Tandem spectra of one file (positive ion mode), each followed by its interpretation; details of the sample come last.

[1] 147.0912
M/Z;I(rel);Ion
50.014;333;
51.022;999;C4H3+ (loss of C5H8N2)
52.030;278;
54.032;93;C3H4N+ (loss of C6H7N)
55.934;47;
56.047;85;
61.927;43;
63.025;67;
64.031;98;
65.021;59;
65.036;288;
66.038;121;
67.042;159;
76.015;29;
77.038;513;C6H5+ (loss of C3H6N2)
78.034;341;C5H4N+ (loss of C4H7N)
79.040;103;
80.046;53;
90.030;129;
92.051;99;C6H6N+ (loss of C3H5N)
104.049;94;C7H6N+ (loss of C2H5N)
106.066;23;
117.051;44;
119.058;84;
131.057;108;
134.079;24;
-> [M+H]+ of C9H10N2; best candidate, uncertain: Dimethylbenzimidazole, Cc1cc2nc[nH]c2cc1C. Eluted at 0.7 min.
Chance of each structure for C9H10N2 [M+H]+: Dimethylbenzimidazole, Cc1cc2nc[nH]c2cc1C, p=0.68; not listed, p=0.32

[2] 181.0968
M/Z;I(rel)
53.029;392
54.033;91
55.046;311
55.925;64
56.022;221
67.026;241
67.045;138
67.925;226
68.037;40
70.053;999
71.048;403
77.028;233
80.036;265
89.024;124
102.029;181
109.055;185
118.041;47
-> Tentative composition C9H13N2O2+. A better scan would help confirm this. Some main peaks are unassigned, so the spectrum may be mixed. Eluted at 0.6 min.

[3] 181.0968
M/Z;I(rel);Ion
51.023;241;C4H3+
53.038;180;C4H5+
54.037;142;
56.011;66;
56.048;92;C3H6N+
58.027;217;C2H4NO+
66.018;328;
70.065;999;C4H8N+
75.008;185;
77.038;105;C6H5+
78.033;116;C5H4N+
80.044;82;
89.047;20;
177.059;33;
-> Tentative composition C9H13N2O2+. Eluted at 0.6 min.

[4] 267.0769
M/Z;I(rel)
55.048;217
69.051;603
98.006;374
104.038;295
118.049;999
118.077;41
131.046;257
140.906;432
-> Tentative composition C15H11N2O3+. A better scan would help confirm this. Some main peaks are unassigned, so the spectrum may be mixed. Eluted at 0.5 min.

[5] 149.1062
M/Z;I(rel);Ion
51.023;759;C4H3+ (loss of C5H10N2)
52.018;116;C3H2N+ (loss of C6H11N)
53.038;944;C4H5+ (loss of C5H8N2)
54.034;360;C3H4N+ (loss of C6H9N)
55.055;28;
56.048;175;C3H6N+ (loss of C6H7N)
63.022;95;C5H3+ (loss of C4H10N2)
64.025;62;
65.037;999;C5H5+ (loss of C4H8N2)
66.043;98;
66.935;59;
67.044;179;
68.047;272;
77.038;347;C6H5+ (loss of C3H8N2)
78.040;225;
80.048;340;C5H6N+ (loss of C4H7N)
82.066;62;C5H8N+ (loss of C4H5N)
91.039;51;
92.048;432;C6H6N+ (loss of C3H7N)
93.056;185;
94.063;163;
95.071;66;
96.061;40;
103.043;137;
104.046;208;
105.046;92;
107.059;183;C6H7N2+ (loss of C3H6)
108.079;113;C7H10N+ (loss of C2H3N)
117.052;57;
119.058;90;C7H7N2+ (loss of C2H6)
132.068;140;
133.087;34;
145.072;64;
-> C9H13N2+; most likely C9H12N2 as [M+H]+. No structure assigned. A better scan would help confirm this. Eluted at 0.7 min.

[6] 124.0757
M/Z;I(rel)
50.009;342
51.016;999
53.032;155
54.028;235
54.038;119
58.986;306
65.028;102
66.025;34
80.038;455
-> Composition C7H10NO+; not identified further. A better scan would help confirm this. Some main peaks are unassigned, so the spectrum may be mixed. Eluted at 0.5 min.

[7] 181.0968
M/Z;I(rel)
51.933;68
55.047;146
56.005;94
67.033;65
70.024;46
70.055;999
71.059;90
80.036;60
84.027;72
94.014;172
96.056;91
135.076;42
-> Tentative composition C9H13N2O2+. A better scan would help confirm this. Some main peaks are unassigned, so the spectrum may be mixed. Eluted at 0.5 min.

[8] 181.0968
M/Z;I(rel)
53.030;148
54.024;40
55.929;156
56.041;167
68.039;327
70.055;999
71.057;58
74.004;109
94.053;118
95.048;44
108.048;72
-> Tentative composition C9H13N2O2+. A better scan would help confirm this. Some main peaks are unassigned, so the spectrum may be mixed. Eluted at 0.6 min.

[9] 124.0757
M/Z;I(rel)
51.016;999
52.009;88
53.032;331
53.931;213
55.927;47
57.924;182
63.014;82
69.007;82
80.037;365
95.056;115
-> Composition C7H10NO+; not identified further. Some main peaks are unassigned, so the spectrum may be mixed. Eluted at 0.6 min.

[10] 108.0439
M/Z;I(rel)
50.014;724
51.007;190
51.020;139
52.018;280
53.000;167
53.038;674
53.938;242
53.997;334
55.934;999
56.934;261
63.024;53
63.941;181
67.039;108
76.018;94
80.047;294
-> Composition C6H6NO+; not identified further. A better scan would help confirm this. Eluted at 0.4 min.

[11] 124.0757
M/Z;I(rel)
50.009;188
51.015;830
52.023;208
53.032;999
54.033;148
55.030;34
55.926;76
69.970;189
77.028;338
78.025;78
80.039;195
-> Composition C7H10NO+; not identified further. Some main peaks are unassigned, so the spectrum may be mixed. Eluted at 0.5 min.

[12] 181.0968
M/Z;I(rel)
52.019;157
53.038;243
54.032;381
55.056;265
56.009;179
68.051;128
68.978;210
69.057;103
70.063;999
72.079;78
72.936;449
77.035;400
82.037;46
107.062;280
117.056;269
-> Tentative composition C9H13N2O2+. Some main peaks are unassigned, so the spectrum may be mixed. Eluted at 0.6 min.

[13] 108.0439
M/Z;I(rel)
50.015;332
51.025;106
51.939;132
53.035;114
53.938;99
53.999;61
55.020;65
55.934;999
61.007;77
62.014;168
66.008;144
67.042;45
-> Composition C6H6NO+; not identified further. A better scan would help confirm this. Some main peaks are unassigned, so the spectrum may be mixed. Eluted at 0.5 min.

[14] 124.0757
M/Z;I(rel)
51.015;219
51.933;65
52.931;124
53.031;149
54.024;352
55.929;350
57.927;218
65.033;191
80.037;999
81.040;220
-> Composition C7H10NO+; not identified further. A better scan would help confirm this. Some main peaks are unassigned, so the spectrum may be mixed. Eluted at 0.6 min.

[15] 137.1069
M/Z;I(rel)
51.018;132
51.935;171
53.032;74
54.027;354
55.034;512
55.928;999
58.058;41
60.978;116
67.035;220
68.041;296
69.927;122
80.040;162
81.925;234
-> Tentative composition C8H13N2+. A better scan would help confirm this. Some main peaks are unassigned, so the spectrum may be mixed. Eluted at 0.5 min.

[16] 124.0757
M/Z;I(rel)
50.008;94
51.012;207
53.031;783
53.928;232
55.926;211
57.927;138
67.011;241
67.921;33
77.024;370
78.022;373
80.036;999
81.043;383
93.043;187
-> Composition C7H10NO+; not identified further. A better scan would help confirm this. Some main peaks are unassigned, so the spectrum may be mixed. Eluted at 0.6 min.

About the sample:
Species: Antarctic bacteria
Acquired on: Agilent QTOF
Preparation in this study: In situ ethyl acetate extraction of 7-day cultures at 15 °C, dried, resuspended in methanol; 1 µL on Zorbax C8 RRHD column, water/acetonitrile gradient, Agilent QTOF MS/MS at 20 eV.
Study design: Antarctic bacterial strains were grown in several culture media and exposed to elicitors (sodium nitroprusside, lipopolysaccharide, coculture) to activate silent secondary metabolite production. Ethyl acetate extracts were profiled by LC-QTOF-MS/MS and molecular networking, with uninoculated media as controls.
Medium: M2
Study: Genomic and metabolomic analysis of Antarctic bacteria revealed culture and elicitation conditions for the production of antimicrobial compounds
